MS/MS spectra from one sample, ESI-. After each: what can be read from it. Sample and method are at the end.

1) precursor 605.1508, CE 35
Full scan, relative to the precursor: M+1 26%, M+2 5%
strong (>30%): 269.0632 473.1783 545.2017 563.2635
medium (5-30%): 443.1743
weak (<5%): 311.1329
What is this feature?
Best ion formula, uncertain: C28H29O15-. This scan alone may not settle the call. Observed at 3642 s.

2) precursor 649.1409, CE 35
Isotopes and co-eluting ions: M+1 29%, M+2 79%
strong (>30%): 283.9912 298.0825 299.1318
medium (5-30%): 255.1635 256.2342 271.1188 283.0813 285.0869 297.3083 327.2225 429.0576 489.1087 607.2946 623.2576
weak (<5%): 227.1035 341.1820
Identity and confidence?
Tentative formulas, best first: C21H35N2O17P2- (score 0.16, explains 79%). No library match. Observed at 3669 s.

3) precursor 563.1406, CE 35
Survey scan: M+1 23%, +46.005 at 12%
strong (>30%): 269.0305 [C11H9O8-]
medium (5-30%): 311.1575 431.2600
weak (<5%): 443.1583
Identity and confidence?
[M-H]- of C26H28O14; a weak lead is Apiin, O=c1cc(-c2ccc(O)cc2)oc2cc(OC3OC(CO)C(O)C(O)C3OC3OCC(O)(CO)C3O)cc(O)c12 or something close to it. This scan alone may not settle the call. Observed at 3673 s.
Ranked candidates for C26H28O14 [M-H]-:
  Apiin, O=c1cc(-c2ccc(O)cc2)oc2cc(OC3OC(CO)C(O)C(O)C3OC3OCC(O)(CO)C3O)cc(O)c12, p=0.16
  something else, p=0.84

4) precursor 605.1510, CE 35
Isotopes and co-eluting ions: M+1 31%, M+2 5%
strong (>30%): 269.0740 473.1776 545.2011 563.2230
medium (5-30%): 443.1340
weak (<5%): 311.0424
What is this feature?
Ion formula C28H29O15-; adduct and structure open. This scan alone may not settle the call. Some main peaks are unassigned, so the spectrum may be mixed. Observed at 3678 s.

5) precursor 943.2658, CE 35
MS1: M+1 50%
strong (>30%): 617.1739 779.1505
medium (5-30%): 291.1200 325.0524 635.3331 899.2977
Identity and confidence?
Best ion formula, uncertain: C48H47O20-. Observed at 3687 s.

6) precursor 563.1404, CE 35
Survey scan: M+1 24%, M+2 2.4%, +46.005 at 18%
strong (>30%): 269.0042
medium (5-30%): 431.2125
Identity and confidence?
Best ion formula, uncertain: C26H27O14-. Another ion of the same compound would help confirm this. Some main peaks are unassigned, so the spectrum may be mixed. Observed at 3698 s.

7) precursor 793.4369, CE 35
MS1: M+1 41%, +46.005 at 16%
strong (>30%): 631.4192 [C37H59O8- loss of C5H6O6]
medium (5-30%): 569.5221 613.3987 [C33H57O10- loss of C9H8O4] 673.5064
Best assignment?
Best ion formula, uncertain: C42H65O14-. Observed at 3705 s.

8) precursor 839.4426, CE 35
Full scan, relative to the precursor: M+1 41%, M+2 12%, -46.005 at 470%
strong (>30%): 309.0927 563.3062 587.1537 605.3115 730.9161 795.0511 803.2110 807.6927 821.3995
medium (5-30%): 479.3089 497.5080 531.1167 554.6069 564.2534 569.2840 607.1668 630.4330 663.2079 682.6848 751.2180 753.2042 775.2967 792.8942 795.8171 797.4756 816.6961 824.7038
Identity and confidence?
Best ion formula, uncertain: C43H67O16-. Some main peaks are unassigned, so the spectrum may be mixed. Observed at 3709 s.

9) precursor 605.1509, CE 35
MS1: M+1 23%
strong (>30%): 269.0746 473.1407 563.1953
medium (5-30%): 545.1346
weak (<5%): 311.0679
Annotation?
Best ion formula, uncertain: C28H29O15-. This scan alone may not settle the call. Some main peaks are unassigned, so the spectrum may be mixed. Observed at 3717 s.

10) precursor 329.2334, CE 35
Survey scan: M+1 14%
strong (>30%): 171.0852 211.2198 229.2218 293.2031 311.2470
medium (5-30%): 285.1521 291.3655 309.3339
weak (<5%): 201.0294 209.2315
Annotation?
Best ion formula, uncertain: C18H33O5-. Some main peaks are unassigned, so the spectrum may be mixed. Observed at 3723 s.

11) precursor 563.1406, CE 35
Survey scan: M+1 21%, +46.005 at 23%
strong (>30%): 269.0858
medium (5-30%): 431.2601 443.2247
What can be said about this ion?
Best ion formula, uncertain: C26H27O14-. This scan alone may not settle the call. Observed at 3724 s.

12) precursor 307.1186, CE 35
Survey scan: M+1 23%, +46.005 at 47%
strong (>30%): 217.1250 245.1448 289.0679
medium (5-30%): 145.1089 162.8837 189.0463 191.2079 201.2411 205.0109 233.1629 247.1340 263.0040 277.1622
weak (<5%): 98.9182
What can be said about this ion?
Best ion formula, uncertain: C16H19O6-. Some main peaks are unassigned, so the spectrum may be mixed. Observed at 3741 s.

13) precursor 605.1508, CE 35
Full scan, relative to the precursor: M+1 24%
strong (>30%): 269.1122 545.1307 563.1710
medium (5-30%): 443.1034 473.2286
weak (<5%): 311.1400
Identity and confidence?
Best ion formula, uncertain: C28H29O15-. This scan alone may not settle the call. Some main peaks are unassigned, so the spectrum may be mixed. Observed at 3748 s.

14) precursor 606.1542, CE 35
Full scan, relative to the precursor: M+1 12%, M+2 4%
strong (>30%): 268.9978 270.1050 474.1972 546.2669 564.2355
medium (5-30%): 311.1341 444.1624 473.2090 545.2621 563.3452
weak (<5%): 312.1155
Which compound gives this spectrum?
Best ion formula, uncertain: C28H29O15-. What was isolated is the M+1 isotope of that ion. Observed at 3761 s.

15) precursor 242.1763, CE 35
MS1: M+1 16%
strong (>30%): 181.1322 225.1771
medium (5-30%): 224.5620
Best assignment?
Best ion formula, uncertain: C13H24NO3-. This scan alone may not settle the call. Some main peaks are unassigned, so the spectrum may be mixed. Observed at 3763 s.

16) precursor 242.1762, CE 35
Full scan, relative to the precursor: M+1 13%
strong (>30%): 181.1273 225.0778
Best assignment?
Best ion formula, uncertain: C13H24NO3-. Some main peaks are unassigned, so the spectrum may be mixed. Observed at 3766 s.

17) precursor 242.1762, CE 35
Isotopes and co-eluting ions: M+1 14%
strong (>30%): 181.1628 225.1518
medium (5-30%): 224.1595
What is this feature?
Best ion formula, uncertain: C13H24NO3-. This scan alone may not settle the call. Observed at 3768 s.

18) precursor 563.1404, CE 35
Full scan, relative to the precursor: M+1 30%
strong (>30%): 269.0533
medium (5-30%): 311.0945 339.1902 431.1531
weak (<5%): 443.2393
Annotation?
Ion formula C26H27O14-; adduct and structure open. This scan alone may not settle the call. Observed at 3769 s.

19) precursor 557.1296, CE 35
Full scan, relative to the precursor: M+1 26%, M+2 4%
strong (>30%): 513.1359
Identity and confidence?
Tentative formulas, best first: C20H30O16P- (score 0.15, explains 55%). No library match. Observed at 3780 s.

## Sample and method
Listed for the study as a whole: Petroselinum crispum, blank sample
MS platform: LTQ-FT (Thermo Fisher Scientific)
This injection: treatment: greenhouse grown, 34S labeled; organism: Petroselinum crispum; cultivar: Paramount; tissue: shoot
Project: LC-MS analysis of parsley
Accession: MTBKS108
